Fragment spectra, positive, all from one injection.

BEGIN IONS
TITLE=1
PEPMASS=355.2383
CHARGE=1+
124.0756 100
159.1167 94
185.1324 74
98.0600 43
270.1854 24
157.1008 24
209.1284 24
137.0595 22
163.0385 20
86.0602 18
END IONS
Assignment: Tentative composition C22H31N2O2+. A better scan would help confirm this. (p = 0.76). Observed at 259 s.
Assigned peaks: 270.1854: C18H24NO+ (loss of C4H7NO); 209.1284: C11H17N2O2+; 185.1324: C14H17+; 159.1167: C12H15+; 157.1008: C12H13+; 137.0595: C8H9O2+; 124.0756: C7H10NO+; 98.0600: C5H8NO+; 86.0602: C4H8NO+

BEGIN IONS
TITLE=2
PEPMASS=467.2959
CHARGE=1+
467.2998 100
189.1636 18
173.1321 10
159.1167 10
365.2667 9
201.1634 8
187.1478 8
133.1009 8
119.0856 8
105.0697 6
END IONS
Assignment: Small ions: 173.1321 C13H17+, 159.1167 C12H15+, 119.0856 C9H11+, 105.0697 C8H9+. Ranked ion formulas (unconfirmed): C21H43N2O9+ 0.36. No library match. Observed at 291 s.

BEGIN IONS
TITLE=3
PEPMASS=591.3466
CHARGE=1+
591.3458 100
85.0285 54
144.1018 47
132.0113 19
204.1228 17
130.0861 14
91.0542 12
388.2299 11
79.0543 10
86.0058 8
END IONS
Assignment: Ranked ion formulas (unconfirmed): C32H51N2O6S+ 0.62. If C32H51N2O6S+: main product ions: 388.2299 C23H34NO2S+, 204.1228 C9H18NO4+, 144.1018 C7H14NO2+, 132.0113 C4H6NO2S+, 130.0861 C6H12NO2+, 91.0542 C7H7+, 86.0058 C3H4NS+, 85.0285 C4H5O2+, 79.0543 C6H7+. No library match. Observed at 274 s.

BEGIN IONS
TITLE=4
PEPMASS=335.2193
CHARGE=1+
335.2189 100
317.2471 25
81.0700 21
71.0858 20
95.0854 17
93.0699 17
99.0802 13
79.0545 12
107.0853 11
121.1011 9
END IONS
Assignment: Likely formula C18H32O4 ([M+Na]+, ion C18H32NaO4+). (p = 0.85). Observed at 301 s.
Assigned peaks: 335.2189: C18H32NaO4+ (precursor); 107.0853: C8H11+; 99.0802: C6H11O+; 95.0854: C7H11+; 93.0699: C7H9+; 81.0700: C6H9+; 79.0545: C6H7+; 71.0858: C5H11+

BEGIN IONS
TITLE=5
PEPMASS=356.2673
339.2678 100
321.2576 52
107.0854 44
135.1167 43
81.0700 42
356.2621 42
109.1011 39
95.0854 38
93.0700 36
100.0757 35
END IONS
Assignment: Small ions: 109.1011 C8H13+, 107.0854 C8H11+, 100.0757 C5H10NO+, 95.0854 C7H11+, 93.0700 C7H9+, 81.0700 C6H9+. Formula: undetermined. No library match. Observed at 289 s.

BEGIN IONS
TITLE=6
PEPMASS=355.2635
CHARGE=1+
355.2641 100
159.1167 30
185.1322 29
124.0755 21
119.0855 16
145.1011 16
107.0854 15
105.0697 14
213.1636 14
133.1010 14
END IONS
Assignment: Likely formula C24H38O4 ([M+H-2H2O]+, ion C24H35O2+). Likely class: Steroids and steroid derivatives. (p = 0.71). Observed at 263 s.
Ranked candidates for C24H38O4 [M+H-2H2O]+: Apocholic acid, CC(CCC(=O)O)C1CCC2=C3CCC4CC(O)CCC4(C)C3CC(O)C21C 10%; 7alpha,12alpha-Dihydroxy-5beta-chol-3-en-24-oic Acid, CC(CCC(=O)O)C1CCC2C3C(O)CC4C=CCCC4(C)C3CC(O)C12C 7%; 7alpha-hydroxy-3-oxo-5beta-cholan-24-oate, CC(CCC(=O)O)C1CCC2C3C(O)CC4CC(=O)CCC4(C)C3CCC12C 5%; none of these 78%
Assigned peaks: 355.2641: C24H35O2+ (precursor); 213.1636: C16H21+; 185.1322: C14H17+; 159.1167: C12H15+; 145.1011: C11H13+; 119.0855: C9H11+; 107.0854: C8H11+; 105.0697: C8H9+

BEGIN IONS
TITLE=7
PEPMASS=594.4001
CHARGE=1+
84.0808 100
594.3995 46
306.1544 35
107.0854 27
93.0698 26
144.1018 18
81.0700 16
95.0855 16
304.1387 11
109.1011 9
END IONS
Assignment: Ranked ion formulas (unconfirmed): C33H56NO8+ 0.87. If C33H56NO8+: assigned ions: 306.1544 C13H24NO7+, 304.1387 C13H22NO7+, 109.1011 C8H13+, 107.0854 C8H11+, 95.0855 C7H11+, 93.0698 C7H9+, 81.0700 C6H9+. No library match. Observed at 251 s.

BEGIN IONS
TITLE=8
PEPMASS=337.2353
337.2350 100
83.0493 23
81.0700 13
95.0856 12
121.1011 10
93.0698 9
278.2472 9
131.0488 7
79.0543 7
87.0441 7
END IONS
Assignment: Tentative composition C18H34NaO4+. Another ion of the same compound would help confirm this. (p = 0.80). Observed at 323 s.
Assigned peaks: 337.2350: C18H34NaO4+ (precursor); 95.0856: C7H11+; 93.0698: C7H9+; 87.0441: C4H7O2+; 83.0493: C5H7O+; 81.0700: C6H9+; 79.0543: C6H7+

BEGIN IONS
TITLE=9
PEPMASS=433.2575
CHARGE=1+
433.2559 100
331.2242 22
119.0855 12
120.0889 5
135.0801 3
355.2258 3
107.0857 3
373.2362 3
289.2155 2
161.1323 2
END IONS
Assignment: Losses from the precursor: C2H4O2 to 373.2362. Small ions: 161.1323 C12H17+, 135.0801 C9H11O+, 119.0855 C9H11+, 107.0857 C8H11+. Formula: undetermined. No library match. Observed at 321 s.

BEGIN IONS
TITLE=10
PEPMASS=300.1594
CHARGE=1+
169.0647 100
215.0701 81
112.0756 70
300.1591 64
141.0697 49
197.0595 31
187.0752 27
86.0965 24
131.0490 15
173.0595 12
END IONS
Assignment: [M+H]+ of C18H21NO3; best candidate, uncertain: O=C(C=CC=CC=Cc1ccc(O)c(O)c1)N1CCCCC1. (p = 0.54). Observed at 248 s.
Ranked candidates for C18H21NO3 [M+H]+: O=C(C=CC=CC=Cc1ccc(O)c(O)c1)N1CCCCC1 54%; none of these 46%
Assigned peaks: 300.1591: C18H22NO3+ (precursor); 215.0701: C13H11O3+ (loss of C5H11N); 197.0595: C13H9O2+; 187.0752: C12H11O2+; 173.0595: C11H9O2+; 169.0647: C12H9O+; 141.0697: C11H9+; 131.0490: C9H7O+; 112.0756: C6H10NO+; 86.0965: C5H12N+

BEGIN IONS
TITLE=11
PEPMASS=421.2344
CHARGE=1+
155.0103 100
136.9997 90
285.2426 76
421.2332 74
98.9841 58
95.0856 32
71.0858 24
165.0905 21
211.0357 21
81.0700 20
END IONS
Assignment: Likely the lipid LPG 14:0 (C20H41O9P, [M+H-2H2O]+). (p = 0.73). Observed at 331 s.
Assigned peaks: 421.2332: C20H38O7P+ (precursor); 285.2426: C17H33O3+; 211.0357: C6H12O6P+; 165.0905: C10H13O2+; 155.0103: C3H8O5P+; 136.9997: C3H6O4P+; 98.9841: H4O4P+; 95.0856: C7H11+; 81.0700: C6H9+; 71.0858: C5H11+

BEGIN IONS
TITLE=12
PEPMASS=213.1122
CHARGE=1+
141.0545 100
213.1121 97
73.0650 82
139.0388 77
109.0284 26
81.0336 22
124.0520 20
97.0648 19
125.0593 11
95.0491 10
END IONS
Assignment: Likely formula C11H16O4 ([M+H]+, ion C11H17O4+). (p = 0.84). Observed at 291 s.
Assigned peaks: 213.1121: C11H17O4+ (precursor); 141.0545: C7H9O3+ (loss of C4H8O); 139.0388: C7H7O3+ (loss of C4H10O); 125.0593: C7H9O2+ (loss of C4H8O2); 124.0520: C7H8O2+•; 109.0284: C6H5O2+; 97.0648: C6H9O+; 95.0491: C6H7O+; 81.0336: C5H5O+; 73.0650: C4H9O+

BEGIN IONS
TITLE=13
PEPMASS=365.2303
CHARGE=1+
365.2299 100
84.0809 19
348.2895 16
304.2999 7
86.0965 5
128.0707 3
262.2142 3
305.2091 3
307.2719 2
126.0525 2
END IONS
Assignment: Losses from the precursor: C2H4O2 to 305.2091. Small ions: 128.0707 C6H10NO2+, 86.0965 C5H12N+, 84.0809 C5H10N+. Commonly read as 86.0965 (leucine or isoleucine immonium), 84.0809 (lysine or pipecolate immonium), though other structures fit. Formula: undetermined. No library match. Observed at 262 s.

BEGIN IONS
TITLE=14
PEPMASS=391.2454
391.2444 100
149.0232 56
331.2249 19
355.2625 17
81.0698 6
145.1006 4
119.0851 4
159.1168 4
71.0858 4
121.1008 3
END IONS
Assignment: Tentative composition C21H36NaO5+. A better scan would help confirm this. (p = 0.85). Observed at 266 s.
Assigned peaks: 391.2444: C21H36NaO5+ (precursor); 331.2249: C19H32NaO3+ (loss of C2H4O2); 159.1168: C12H15+; 149.0232: C8H5O3+; 145.1006: C11H13+; 119.0851: C9H11+; 81.0698: C6H9+; 71.0858: C5H11+

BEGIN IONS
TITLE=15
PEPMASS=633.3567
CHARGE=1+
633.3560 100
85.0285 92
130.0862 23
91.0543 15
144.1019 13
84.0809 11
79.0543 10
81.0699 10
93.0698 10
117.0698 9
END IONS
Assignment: Small ions: 144.1019 C7H14NO2+, 130.0862 C6H12NO2+, 117.0698 C9H9+, 93.0698 C7H9+, 91.0543 C7H7+, 85.0285 C4H5O2+, 84.0809 C5H10N+, 81.0699 C6H9+, 79.0543 C6H7+. Commonly read as 91.0543 (benzyl or tropylium), though other structures fit. Ranked ion formulas (unconfirmed): C34H53N2O7S+ 0.42. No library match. Observed at 335 s.

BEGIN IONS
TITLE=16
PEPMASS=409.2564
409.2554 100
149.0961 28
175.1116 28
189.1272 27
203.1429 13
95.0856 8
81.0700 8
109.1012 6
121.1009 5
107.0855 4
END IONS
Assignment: Small ions: 149.0961 C10H13O+, 109.1012 C8H13+, 107.0855 C8H11+, 95.0856 C7H11+, 81.0700 C6H9+. Ranked ion formulas (unconfirmed): C27H37OS+ 0.15; C21H38NaO6+ 0.15. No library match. Observed at 278 s.

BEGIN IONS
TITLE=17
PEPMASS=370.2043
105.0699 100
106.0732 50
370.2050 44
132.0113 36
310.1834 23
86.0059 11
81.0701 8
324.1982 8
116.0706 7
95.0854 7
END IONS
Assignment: Likely formula C19H31NO4S ([M+H]+, ion C19H32NO4S+). A better scan would help confirm this. (p = 0.78). Observed at 274 s.
Assigned peaks: 370.2050: C19H32NO4S+ (precursor); 324.1982: C18H30NO2S+ (loss of CH2O2); 310.1834: C17H28NO2S+ (loss of C2H4O2); 132.0113: C4H6NO2S+; 116.0706: C5H10NO2+; 105.0699: C8H9+; 95.0854: C7H11+; 86.0059: C3H4NS+; 81.0701: C6H9+

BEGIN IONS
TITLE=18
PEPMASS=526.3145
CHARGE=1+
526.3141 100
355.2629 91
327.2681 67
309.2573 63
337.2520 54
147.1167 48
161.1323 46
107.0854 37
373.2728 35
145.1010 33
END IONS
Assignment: Ranked ion formulas (unconfirmed): C31H44NO6+ 0.60; C29H45NNaO6+ 0.13. If C31H44NO6+: main product ions: 373.2728 C24H37O3+, 355.2629 C24H35O2+, 337.2520 C24H33O+, 327.2681 C23H35O+, 309.2573 C23H33+, 161.1323 C12H17+, 147.1167 C11H15+, 145.1010 C11H13+, 107.0854 C8H11+. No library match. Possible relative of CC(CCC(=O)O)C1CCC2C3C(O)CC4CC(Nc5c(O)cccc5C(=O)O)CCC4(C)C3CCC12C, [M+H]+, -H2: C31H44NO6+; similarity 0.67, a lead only. Observed at 309 s.

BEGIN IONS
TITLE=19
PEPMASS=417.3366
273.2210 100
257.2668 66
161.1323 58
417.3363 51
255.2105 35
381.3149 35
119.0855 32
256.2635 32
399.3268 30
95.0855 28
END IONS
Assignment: Likely Tigogenin, CC1CCC2(OC1)OC1CC3C4CCC5CC(O)CCC5(C)C4CCC3(C)C1C2C or a close isomer (C27H44O3, [M+H]+). Likely class: Prenol lipids. (p = 0.82). Observed at 332 s.
Ranked candidates for C27H44O3 [M+H]+: Tigogenin, CC1CCC2(OC1)OC1CC3C4CCC5CC(O)CCC5(C)C4CCC3(C)C1C2C 19%; CC1CCC2(OC1)OC1CC3C4CCC5CCC(O)CC5(C)C4CCC3(C)C1C2C 9%; Spirostan-23-ol, CC1COC2(OC3CC4C5CCC6CCCCC6(C)C5CCC4(C)C3C2C)C(O)C1 5%; CC1CCC2(OC1)OC1CC3C4CCC5CCCCC5(C)C4CC(O)C3(C)C1C2C 5%; none of these 62%
Assigned peaks: 417.3363: C27H45O3+ (precursor); 399.3268: C27H43O2+ (loss of H2O); 381.3149: C27H41O+ (loss of 2 H2O); 273.2210: C19H29O+; 255.2105: C19H27+; 161.1323: C12H17+; 119.0855: C9H11+; 95.0855: C7H11+

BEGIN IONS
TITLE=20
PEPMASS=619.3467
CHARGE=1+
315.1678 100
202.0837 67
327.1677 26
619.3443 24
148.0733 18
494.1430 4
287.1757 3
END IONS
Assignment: Tentatively Stercobilinogen, CCC1C(=O)NC(Cc2[nH]c(Cc3[nH]c(CC4NC(=O)C(C)C4CC)c(C)c3CCC(=O)O)c(CCC(=O)O)c2C)C1C or a related isomer (C33H48N4O6, [M+Na]+). (p = 0.52). Observed at 282 s.
Ranked candidates for C33H48N4O6 [M+Na]+: Stercobilinogen, CCC1C(=O)NC(Cc2[nH]c(Cc3[nH]c(CC4NC(=O)C(C)C4CC)c(C)c3CCC(=O)O)c(CCC(=O)O)c2C)C1C 45%; none of these 55%
Assigned peaks: 619.3443: C33H48N4NaO6+ (precursor); 327.1677: C17H24N2NaO3+; 315.1678: C16H24N2NaO3+; 202.0837: C10H13NNaO2+; 148.0733: C7H11NNaO+

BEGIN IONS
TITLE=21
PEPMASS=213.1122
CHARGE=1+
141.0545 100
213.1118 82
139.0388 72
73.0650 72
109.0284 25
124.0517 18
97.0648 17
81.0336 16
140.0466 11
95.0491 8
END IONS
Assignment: Likely formula C11H16O4 ([M+H]+, ion C11H17O4+). (p = 0.84). Observed at 262 s.
Assigned peaks: 213.1118: C11H17O4+ (precursor); 141.0545: C7H9O3+ (loss of C4H8O); 140.0466: C7H8O3+•; 139.0388: C7H7O3+ (loss of C4H10O); 124.0517: C7H8O2+•; 109.0284: C6H5O2+; 97.0648: C6H9O+; 95.0491: C6H7O+; 81.0336: C5H5O+; 73.0650: C4H9O+

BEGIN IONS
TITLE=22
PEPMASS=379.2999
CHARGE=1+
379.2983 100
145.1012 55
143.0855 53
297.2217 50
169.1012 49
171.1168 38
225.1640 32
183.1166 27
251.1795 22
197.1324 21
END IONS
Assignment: Small ions: 171.1168 C13H15+, 169.1012 C13H13+, 145.1012 C11H13+, 143.0855 C11H11+. Formula: undetermined. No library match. Observed at 243 s.

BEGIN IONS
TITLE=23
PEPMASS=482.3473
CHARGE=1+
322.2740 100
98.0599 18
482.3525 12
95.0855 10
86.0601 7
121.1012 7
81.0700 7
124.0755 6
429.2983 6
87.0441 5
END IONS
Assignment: Ranked ion formulas (unconfirmed): C27H48NO6+ 0.80. If C27H48NO6+: fragments: 429.2983 C27H41O4+, 322.2740 C20H36NO2+, 124.0755 C7H10NO+, 98.0599 C5H8NO+, 95.0855 C7H11+, 87.0441 C4H7O2+, 86.0601 C4H8NO+, 81.0700 C6H9+. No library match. Observed at 333 s.

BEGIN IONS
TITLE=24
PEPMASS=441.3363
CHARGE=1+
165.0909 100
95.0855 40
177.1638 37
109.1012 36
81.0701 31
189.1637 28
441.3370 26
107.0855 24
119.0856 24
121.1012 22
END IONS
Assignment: [M+H]+ of C29H44O3; best candidate, uncertain: Vatiquinone, CC(C)=CCCC(C)=CCCC(C)=CCCC(C)(O)CCC1=C(C)C(=O)C(C)=C(C)C1=O. (p = 0.53). Observed at 328 s.
Ranked candidates for C29H44O3 [M+H]+: Vatiquinone, CC(C)=CCCC(C)=CCCC(C)=CCCC(C)(O)CCC1=C(C)C(=O)C(C)=C(C)C1=O 53%; 13'-hydroxy-alpha-tocotrienol, CC(=CCCC(C)=CCCC(C)=CCCC1(C)CCc2c(C)c(O)c(C)c(C)c2O1)CO 19%; CC(=CCCC(C)=CCCC(C)CCc1c(C)c(O)c(C)c(C)c1O)CCC=C1COC1 4%; none of these 24%
Assigned peaks: 441.3370: C29H45O3+ (precursor); 189.1637: C14H21+; 177.1638: C13H21+; 165.0909: C10H13O2+; 119.0856: C9H11+; 109.1012: C8H13+; 107.0855: C8H11+; 95.0855: C7H11+; 81.0701: C6H9+

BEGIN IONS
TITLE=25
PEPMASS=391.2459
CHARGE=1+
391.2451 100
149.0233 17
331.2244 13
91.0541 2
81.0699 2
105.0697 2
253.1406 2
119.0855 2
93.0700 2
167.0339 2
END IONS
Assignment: Likely formula C21H36O5 ([M+Na]+, ion C21H36NaO5+). (p = 0.84). Observed at 334 s.
Assigned peaks: 391.2451: C21H36NaO5+ (precursor); 331.2244: C19H32NaO3+ (loss of C2H4O2); 253.1406: C12H22NaO4+; 167.0339: C8H7O4+; 149.0233: C8H5O3+; 119.0855: C9H11+; 105.0697: C8H9+; 93.0700: C7H9+; 91.0541: C7H7+; 81.0699: C6H9+

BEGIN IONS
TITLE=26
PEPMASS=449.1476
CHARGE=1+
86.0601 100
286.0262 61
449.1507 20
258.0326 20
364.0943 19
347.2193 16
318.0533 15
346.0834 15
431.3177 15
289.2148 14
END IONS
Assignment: Tentative composition C22H26ClN2O6+. (p = 0.58). Observed at 243 s.
Ranked candidates for C22H25ClN2O6 [M+H]+: CCOC(=O)c1c(COCCNC(C)=O)nc(C)c(C(=O)OC)c1-c1ccccc1Cl (in silico) 11%; none of these 89%
Assigned peaks: 449.1507: C22H26ClN2O6+ (precursor); 364.0943: C18H19ClNO5+ (loss of C4H7NO); 346.0834: C18H17ClNO4+; 318.0533: C16H13ClNO4+; 286.0262: C15H9ClNO3+; 86.0601: C4H8NO+

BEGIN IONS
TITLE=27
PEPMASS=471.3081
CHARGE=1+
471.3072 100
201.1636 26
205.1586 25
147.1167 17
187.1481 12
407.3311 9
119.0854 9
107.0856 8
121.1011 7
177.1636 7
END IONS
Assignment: Likely formula C27H44O5 ([M+Na]+, ion C27H44NaO5+). Another ion of the same compound would help confirm this. (p = 0.86). Observed at 317 s.
Assigned peaks: 471.3072: C27H44NaO5+ (precursor); 205.1586: C14H21O+; 201.1636: C15H21+; 187.1481: C14H19+; 177.1636: C13H21+; 147.1167: C11H15+; 119.0854: C9H11+; 107.0856: C8H11+

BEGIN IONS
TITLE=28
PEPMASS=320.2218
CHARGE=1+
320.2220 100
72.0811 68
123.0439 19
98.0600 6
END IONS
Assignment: Tentatively 9-(3,4-dihydroxyphenyl)-1-pyrrolidin-1-ylnonan-1-one, O=C(CCCCCCCCc1ccc(O)c(O)c1)N1CCCC1 or a related isomer (C19H29NO3, [M+H]+). Likely class: Phenols. (p = 0.52). Observed at 275 s.
Ranked candidates for C19H29NO3 [M+H]+: 9-(3,4-dihydroxyphenyl)-1-pyrrolidin-1-ylnonan-1-one, O=C(CCCCCCCCc1ccc(O)c(O)c1)N1CCCC1 30%; none of these 70%
Assigned peaks: 320.2220: C19H30NO3+ (precursor); 123.0439: C7H7O2+; 98.0600: C5H8NO+; 72.0811: C4H10N+

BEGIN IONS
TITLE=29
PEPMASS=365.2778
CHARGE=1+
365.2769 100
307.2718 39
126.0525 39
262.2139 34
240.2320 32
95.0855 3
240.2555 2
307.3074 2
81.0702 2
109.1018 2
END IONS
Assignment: Tentatively Lauramidopropyl betaine, CCCCCCCCCCCC(=O)NCCC[N+](C)(C)CC(=O)[O-] or a related isomer (C19H38N2O3, [M+Na]+). Likely class: Carboxylic acids and derivatives. (p = 0.70). Observed at 260 s.
Ranked candidates for C19H38N2O3 [M+Na]+: Lauramidopropyl betaine, CCCCCCCCCCCC(=O)NCCC[N+](C)(C)CC(=O)[O-] 70%; none of these 30%
Assigned peaks: 365.2769: C19H38N2NaO3+ (precursor); 307.2718: C17H36N2NaO+ (loss of C2H2O2); 262.2139: C15H29NNaO+; 240.2320: C15H30NO+; 126.0525: C4H9NNaO2+; 109.1018: C8H13+; 95.0855: C7H11+; 81.0702: C6H9+

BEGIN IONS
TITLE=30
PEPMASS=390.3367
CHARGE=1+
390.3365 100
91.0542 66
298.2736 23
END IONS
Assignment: Likely formula C25H44NO2 ([M]+, ion C25H44NO2+). Likely class: Benzene and substituted derivatives. (p = 0.85). Observed at 324 s.
Ranked candidates for C25H44NO2 [M]+: C[N+](C)(CCCCCCCCCCCCCCCC(=O)O)Cc1ccccc1 (in silico) 14%; none of these 86%
Assigned peaks: 390.3365: C25H44NO2+ (precursor); 298.2736: C18H36NO2+ (loss of C7H8); 91.0542: C7H7+

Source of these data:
Listed for the study as a whole: Homo sapiens, Solanum lycopersicum
Mass spectrometer: Q Exactive
Study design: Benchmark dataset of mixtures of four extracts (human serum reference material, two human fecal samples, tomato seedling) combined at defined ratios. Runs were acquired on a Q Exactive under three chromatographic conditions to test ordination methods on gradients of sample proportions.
This injection: group: mixture percent fecal 1_fecal 2_tomato_serum: 100_0_0_0; material: human fecal extract; method: C18 chromatography, positive mode, Q Exactive; extract: 70/30 methanol/water, SPE
Dataset: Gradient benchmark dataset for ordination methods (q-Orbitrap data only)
